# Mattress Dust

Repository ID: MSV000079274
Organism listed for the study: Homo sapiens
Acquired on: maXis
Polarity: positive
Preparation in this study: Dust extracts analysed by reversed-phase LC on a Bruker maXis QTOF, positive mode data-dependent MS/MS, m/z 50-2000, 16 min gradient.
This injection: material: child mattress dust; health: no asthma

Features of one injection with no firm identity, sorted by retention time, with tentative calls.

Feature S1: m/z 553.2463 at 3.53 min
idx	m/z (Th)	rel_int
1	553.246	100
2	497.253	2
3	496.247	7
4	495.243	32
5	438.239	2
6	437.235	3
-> Candidate ion formulas, none certain: C32H38KN2O4+ (100% of fragment height).

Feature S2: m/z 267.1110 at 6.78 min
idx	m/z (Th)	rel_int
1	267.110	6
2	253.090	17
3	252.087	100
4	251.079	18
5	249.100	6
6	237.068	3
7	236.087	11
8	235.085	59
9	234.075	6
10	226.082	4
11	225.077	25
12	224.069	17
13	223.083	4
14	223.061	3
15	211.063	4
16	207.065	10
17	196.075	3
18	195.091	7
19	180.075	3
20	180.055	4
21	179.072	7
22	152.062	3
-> Likely metal adduct ion. Estimated probability 0.80.

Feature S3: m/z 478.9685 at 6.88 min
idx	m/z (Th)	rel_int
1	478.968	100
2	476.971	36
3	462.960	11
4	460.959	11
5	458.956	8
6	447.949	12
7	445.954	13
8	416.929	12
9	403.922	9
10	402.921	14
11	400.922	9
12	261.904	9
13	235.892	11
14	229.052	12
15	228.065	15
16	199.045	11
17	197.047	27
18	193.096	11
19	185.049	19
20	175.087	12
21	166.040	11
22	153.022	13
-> Neutral losses: H2O to 460.959, C6H6 to 400.922.

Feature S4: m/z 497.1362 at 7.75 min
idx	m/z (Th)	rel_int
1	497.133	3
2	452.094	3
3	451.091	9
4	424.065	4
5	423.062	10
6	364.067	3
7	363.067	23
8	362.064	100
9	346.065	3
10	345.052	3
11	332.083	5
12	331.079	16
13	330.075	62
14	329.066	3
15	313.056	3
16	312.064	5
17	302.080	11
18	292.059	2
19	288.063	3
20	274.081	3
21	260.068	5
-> Likely CCOCCCNS(=O)(=O)c1ccc(Oc2cc(O)c3c(c2N)C(=O)c2ccccc2C3=O)cc1 (C25H24N2O7S, [M+H]+). Likely class: Anthracenes. Estimated probability 0.71.
Peak formulas, by exact mass: 260.068: C17H10NO2+; 302.080: C19H12NO3+ (loss of C6H13NO4S); 330.075: C20H12NO4+ (*c1ccc(Oc2cc(O)c3c(c2N)C(=O)c2ccccc2C3=O)cc1); 423.062: C21H15N2O6S+ (loss of C4H10O); 451.091: C23H19N2O6S+ (loss of C2H6O); 497.133: C25H25N2O7S+ (precursor)
Ranked candidates for C25H24N2O7S [M+H]+: CCOCCCNS(=O)(=O)c1ccc(Oc2cc(O)c3c(c2N)C(=O)c2ccccc2C3=O)cc1 (71%); none of these (29%)
